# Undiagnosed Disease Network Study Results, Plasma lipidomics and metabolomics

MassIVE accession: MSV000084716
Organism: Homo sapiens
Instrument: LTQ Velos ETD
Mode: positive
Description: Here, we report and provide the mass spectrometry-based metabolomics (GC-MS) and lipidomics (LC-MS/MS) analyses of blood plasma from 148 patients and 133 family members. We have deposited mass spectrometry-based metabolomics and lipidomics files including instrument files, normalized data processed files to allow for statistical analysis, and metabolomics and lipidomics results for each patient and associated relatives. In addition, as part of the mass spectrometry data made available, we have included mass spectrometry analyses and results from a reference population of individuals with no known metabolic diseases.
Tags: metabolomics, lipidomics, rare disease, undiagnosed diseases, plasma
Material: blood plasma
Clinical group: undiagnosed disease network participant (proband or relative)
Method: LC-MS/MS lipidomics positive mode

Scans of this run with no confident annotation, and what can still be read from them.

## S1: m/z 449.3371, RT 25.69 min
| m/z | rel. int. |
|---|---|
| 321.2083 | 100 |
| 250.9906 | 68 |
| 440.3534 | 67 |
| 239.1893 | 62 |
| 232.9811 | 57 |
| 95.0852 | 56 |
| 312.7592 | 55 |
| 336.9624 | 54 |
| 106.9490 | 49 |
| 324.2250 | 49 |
Best ion formula, uncertain: C26H45N2O4+. This scan alone may not settle the call.

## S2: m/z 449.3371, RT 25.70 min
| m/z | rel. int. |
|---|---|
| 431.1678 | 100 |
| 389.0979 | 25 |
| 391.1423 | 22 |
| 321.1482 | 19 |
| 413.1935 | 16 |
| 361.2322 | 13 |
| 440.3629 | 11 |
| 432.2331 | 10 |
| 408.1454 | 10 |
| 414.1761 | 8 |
Best ion formula, uncertain: C26H45N2O4+. This scan alone may not settle the call. Much of the strong signal is not assigned to this ion.

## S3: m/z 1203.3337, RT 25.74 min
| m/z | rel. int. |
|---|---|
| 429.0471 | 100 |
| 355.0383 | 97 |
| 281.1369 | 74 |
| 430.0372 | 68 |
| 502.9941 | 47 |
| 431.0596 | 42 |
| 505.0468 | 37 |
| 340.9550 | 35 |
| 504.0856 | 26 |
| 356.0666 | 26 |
Likely siloxane background ion. This scan alone may not settle the call. Confidence 0.93.

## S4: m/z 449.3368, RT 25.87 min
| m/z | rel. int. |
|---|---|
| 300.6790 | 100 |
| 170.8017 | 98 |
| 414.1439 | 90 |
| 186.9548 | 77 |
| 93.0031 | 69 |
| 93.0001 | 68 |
Best ion formula, uncertain: C26H45N2O4+. This scan alone may not settle the call.

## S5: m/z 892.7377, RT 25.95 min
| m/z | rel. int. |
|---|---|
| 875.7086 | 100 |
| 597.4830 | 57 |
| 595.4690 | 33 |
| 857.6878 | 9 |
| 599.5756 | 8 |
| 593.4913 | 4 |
Ion formula C57H98NO6+; adduct and structure open.

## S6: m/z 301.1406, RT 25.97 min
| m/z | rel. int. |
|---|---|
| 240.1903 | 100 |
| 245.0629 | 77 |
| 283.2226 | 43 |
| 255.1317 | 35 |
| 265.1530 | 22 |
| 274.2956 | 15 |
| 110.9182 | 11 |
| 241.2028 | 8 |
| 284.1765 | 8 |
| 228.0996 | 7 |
Best ion formula, uncertain: C16H22NaO4+. This scan alone may not settle the call. Much of the strong signal is not assigned to this ion.

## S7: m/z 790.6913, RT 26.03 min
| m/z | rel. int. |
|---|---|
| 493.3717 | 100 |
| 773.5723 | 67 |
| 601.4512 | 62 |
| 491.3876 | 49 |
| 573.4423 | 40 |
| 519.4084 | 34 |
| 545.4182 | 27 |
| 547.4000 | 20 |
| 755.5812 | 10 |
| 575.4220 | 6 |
Best ion formula, uncertain: C49H92NO6+. Much of the strong signal is not assigned to this ion.

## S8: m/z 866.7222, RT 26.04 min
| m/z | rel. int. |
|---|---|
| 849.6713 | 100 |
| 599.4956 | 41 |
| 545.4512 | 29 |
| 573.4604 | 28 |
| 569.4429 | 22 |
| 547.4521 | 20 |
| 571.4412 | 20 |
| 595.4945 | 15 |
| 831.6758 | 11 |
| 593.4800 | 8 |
Best ion formula, uncertain: C55H96NO6+.

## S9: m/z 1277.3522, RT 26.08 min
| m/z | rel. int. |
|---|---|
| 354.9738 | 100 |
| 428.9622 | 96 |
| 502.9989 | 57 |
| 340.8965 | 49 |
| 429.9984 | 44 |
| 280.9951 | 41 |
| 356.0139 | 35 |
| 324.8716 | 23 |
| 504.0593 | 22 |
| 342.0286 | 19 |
Likely siloxane background ion. This scan alone may not settle the call. Confidence 0.93.

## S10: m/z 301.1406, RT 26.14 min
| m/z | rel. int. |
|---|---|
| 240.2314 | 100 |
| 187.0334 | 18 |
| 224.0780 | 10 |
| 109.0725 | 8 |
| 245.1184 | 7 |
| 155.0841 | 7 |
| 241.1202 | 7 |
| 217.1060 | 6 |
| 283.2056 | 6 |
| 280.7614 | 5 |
Best ion formula, uncertain: C16H22NaO4+. This scan alone may not settle the call. Much of the strong signal is not assigned to this ion.

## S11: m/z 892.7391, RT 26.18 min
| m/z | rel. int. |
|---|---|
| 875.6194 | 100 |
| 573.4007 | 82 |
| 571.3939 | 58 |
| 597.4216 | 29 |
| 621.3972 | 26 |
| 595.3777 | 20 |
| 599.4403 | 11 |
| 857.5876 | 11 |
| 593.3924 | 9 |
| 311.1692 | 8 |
Best ion formula, uncertain: C57H98NO6+. Much of the strong signal is not assigned to this ion.

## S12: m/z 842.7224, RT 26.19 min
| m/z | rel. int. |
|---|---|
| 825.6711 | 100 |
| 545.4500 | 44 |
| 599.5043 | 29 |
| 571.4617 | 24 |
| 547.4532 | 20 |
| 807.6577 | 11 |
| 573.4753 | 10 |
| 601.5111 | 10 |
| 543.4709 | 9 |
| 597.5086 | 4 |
Ion formula C53H96NO6+; adduct and structure open. Much of the strong signal is not assigned to this ion.

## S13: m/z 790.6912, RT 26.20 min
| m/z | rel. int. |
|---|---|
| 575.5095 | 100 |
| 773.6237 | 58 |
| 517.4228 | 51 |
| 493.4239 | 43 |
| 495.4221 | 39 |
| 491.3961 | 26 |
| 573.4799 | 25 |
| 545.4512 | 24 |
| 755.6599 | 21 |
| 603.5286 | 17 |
Ion formula C49H92NO6+; adduct and structure open.

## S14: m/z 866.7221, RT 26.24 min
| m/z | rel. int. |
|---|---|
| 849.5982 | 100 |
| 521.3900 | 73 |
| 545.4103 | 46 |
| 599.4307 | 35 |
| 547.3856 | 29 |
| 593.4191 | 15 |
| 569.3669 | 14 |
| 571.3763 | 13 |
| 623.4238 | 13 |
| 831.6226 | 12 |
Best ion formula, uncertain: C55H96NO6+.

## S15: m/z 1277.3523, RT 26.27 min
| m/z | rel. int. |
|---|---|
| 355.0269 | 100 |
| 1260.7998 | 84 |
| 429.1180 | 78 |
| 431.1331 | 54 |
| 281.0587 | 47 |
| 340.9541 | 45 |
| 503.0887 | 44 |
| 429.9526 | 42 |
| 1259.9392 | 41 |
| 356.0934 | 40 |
Likely siloxane background ion. This scan alone may not settle the call. Confidence 0.93.

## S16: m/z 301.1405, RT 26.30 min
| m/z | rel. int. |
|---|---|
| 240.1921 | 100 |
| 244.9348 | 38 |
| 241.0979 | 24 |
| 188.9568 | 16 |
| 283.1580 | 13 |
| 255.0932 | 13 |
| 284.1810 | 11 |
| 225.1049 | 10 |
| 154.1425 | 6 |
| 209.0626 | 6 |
Best ion formula, uncertain: C16H22NaO4+. This scan alone may not settle the call. Much of the strong signal is not assigned to this ion.

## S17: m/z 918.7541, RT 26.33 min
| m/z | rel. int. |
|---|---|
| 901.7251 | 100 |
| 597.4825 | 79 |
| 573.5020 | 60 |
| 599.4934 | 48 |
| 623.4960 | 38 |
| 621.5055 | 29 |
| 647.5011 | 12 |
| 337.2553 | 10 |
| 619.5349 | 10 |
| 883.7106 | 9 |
Ion formula C59H100NO6+; adduct and structure open.

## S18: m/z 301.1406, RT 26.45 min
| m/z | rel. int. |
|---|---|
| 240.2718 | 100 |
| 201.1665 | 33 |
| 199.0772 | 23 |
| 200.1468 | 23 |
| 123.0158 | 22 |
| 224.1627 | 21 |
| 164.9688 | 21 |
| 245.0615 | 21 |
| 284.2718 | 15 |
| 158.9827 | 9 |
Best ion formula, uncertain: C16H22NaO4+. This scan alone may not settle the call. Much of the strong signal is not assigned to this ion.

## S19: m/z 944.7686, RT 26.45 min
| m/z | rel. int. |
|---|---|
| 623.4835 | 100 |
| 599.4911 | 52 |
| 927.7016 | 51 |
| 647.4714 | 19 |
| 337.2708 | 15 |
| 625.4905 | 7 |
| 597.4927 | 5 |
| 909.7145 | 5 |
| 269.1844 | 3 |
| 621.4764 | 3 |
Ion formula C61H102NO6+; adduct and structure open. This scan alone may not settle the call. Much of the strong signal is not assigned to this ion.

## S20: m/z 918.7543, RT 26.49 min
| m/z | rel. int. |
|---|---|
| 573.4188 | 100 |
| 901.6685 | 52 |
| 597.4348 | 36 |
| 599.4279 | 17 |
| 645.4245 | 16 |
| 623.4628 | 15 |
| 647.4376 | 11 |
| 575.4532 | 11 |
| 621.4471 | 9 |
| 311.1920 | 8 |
Best ion formula, uncertain: C59H100NO6+.

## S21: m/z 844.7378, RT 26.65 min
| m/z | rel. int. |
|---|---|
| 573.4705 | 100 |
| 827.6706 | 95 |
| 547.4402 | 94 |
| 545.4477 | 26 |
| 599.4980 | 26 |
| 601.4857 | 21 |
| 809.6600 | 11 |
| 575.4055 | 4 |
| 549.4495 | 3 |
Best ion formula, uncertain: C53H98NO6+. This scan alone may not settle the call.

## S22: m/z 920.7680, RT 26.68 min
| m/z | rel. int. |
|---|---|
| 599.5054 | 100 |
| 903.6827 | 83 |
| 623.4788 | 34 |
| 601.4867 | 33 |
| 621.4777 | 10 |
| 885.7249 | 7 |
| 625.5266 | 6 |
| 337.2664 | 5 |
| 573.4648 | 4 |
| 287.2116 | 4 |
Best ion formula, uncertain: C59H102NO6+. Confidence 0.83.
Peak formulas, by exact mass: 599.5054 = C39H67O4+; 601.4867 = C41H63NO2+•

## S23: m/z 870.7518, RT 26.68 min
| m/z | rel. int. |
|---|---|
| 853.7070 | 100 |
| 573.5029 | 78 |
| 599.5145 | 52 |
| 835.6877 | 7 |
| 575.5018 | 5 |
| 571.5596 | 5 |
Best ion formula, uncertain: C55H100NO6+.

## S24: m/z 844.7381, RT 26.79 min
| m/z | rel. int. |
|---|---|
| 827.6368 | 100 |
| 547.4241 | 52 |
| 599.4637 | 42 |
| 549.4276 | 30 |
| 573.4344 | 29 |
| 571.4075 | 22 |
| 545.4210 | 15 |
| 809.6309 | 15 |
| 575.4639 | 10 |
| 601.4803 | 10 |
Best ion formula, uncertain: C53H98NO6+. This scan alone may not settle the call. Much of the strong signal is not assigned to this ion.

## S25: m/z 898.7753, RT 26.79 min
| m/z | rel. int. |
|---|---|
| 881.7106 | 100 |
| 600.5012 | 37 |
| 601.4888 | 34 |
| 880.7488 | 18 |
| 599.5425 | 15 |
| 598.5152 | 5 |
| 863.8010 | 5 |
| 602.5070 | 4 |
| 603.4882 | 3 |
Best ion formula, uncertain: C57H102NO6+. The selected precursor is its M+2 isotope peak.

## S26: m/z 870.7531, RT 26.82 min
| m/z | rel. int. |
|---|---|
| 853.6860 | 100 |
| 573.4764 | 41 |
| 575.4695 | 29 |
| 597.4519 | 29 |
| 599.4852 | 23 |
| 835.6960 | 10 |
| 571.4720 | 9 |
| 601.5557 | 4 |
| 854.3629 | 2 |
Best ion formula, uncertain: C55H100NO6+. Much of the strong signal is not assigned to this ion.

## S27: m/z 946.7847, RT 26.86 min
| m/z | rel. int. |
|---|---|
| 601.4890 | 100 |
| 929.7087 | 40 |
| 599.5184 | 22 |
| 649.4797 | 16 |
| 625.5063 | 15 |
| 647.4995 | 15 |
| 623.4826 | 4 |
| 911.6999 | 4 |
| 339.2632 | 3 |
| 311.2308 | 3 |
Ion formula C61H104NO6+; adduct and structure open.

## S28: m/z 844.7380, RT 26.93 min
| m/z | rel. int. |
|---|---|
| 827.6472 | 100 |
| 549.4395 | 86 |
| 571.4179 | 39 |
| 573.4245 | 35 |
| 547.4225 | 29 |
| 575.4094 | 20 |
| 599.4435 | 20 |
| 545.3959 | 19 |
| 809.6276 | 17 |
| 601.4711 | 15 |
Ion formula C53H98NO6+; adduct and structure open. This scan alone may not settle the call. Much of the strong signal is not assigned to this ion.

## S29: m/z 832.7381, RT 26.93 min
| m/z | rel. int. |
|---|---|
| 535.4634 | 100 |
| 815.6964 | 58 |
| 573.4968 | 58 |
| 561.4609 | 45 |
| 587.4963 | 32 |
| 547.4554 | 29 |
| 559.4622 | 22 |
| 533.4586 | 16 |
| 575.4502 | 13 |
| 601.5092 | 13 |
Ion formula C52H98NO6+; adduct and structure open.

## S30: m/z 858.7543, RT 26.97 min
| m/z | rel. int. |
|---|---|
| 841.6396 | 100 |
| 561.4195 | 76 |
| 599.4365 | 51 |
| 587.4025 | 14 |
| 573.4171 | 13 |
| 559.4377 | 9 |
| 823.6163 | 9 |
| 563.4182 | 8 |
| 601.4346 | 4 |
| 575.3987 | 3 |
Ion formula C54H100NO6+; adduct and structure open. This scan alone may not settle the call. Much of the strong signal is not assigned to this ion.

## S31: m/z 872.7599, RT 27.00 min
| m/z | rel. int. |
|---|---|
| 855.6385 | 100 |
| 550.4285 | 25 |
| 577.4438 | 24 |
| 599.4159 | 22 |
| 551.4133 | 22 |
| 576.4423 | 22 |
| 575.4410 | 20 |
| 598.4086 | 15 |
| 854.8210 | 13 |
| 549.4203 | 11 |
Ion formula C55H100NO6+; adduct and structure open. The selected precursor is its M+2 isotope peak.

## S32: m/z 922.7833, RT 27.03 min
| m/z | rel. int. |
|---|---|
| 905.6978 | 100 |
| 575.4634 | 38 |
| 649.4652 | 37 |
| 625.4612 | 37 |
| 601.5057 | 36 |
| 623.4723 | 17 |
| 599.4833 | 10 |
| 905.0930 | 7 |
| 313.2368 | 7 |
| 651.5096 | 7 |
Best ion formula, uncertain: C59H104NO6+. Much of the strong signal is not assigned to this ion.

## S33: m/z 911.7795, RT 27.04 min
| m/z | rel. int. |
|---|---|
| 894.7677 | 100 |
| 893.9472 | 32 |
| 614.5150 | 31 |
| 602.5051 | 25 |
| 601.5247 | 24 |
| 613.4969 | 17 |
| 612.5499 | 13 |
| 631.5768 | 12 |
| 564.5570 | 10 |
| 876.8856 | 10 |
Best ion formula, uncertain: C57H103N2O6+. Another ion of the same compound would help confirm this.

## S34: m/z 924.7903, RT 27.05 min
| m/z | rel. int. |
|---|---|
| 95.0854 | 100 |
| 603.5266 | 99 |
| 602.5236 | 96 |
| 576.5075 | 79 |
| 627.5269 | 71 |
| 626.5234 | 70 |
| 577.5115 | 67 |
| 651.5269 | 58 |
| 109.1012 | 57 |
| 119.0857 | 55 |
Best ion formula, uncertain: C59H104NO6+.
